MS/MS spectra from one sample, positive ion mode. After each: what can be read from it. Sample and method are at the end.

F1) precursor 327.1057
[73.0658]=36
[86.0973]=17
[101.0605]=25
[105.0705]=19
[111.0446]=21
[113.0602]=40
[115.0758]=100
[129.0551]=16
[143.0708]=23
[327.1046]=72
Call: By mass alone: 105.0705 C8H9+, 101.0605 C5H9O2+, 86.0973 C5H12N+, 73.0658 C4H9O+. Commonly read as 86.0973 (leucine or isoleucine immonium), though other structures fit. No formula scored well. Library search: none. RT 6.1 min.

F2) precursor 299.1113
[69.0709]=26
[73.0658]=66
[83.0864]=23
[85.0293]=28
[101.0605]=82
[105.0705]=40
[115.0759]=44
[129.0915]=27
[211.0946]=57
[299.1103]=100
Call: By mass alone: 105.0705 C8H9+, 101.0605 C5H9O2+, 85.0293 C4H5O2+, 83.0864 C6H11+, 73.0658 C4H9O+, 69.0709 C5H9+. No formula scored well. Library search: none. RT 6.2 min.

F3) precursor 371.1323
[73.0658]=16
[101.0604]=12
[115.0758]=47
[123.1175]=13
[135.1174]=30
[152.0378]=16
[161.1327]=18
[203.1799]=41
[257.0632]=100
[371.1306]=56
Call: By mass alone: 161.1327 C12H17+, 135.1174 C10H15+, 123.1175 C9H15+, 101.0604 C5H9O2+, 73.0658 C4H9O+. Candidate ion formulas, none certain: C15H24NaO9+ 0.17. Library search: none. RT 6.2 min.

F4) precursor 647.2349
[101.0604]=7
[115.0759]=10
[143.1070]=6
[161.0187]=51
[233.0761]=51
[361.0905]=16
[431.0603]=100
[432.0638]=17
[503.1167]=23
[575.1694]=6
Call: By mass alone: 101.0604 C5H9O2+. No formula scored well. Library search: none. RT 6.2 min.

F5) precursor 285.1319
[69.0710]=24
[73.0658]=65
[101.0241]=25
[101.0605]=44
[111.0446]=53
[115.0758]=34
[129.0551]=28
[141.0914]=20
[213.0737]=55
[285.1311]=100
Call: By mass alone: 101.0605 C5H9O2+, 101.0241 C4H5O3+, 73.0658 C4H9O+, 69.0710 C5H9+. No formula scored well. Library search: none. RT 6.2 min.

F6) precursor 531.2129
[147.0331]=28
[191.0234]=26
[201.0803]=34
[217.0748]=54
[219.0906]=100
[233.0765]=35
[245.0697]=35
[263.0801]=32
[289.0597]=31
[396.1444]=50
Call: No formula scored well. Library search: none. RT 6.2 min.

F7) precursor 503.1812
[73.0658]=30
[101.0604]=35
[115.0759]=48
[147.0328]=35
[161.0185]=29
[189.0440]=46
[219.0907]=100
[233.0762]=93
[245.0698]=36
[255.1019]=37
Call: By mass alone: 101.0604 C5H9O2+, 73.0658 C4H9O+. No formula scored well. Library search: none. RT 6.3 min.

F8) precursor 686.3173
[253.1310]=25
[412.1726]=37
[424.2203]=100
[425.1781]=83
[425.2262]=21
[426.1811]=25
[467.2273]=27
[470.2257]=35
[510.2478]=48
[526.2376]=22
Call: No formula scored well. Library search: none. RT 6.3 min.

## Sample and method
Sample origin: Fusarium fujikuroi
Acquired on: Q Exactive
Treatment: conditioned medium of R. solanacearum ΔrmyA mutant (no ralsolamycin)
Medium: high-nitrogen ICI medium (60 mM NH4NO3)
Material: culture extract
Dataset: Fusarium
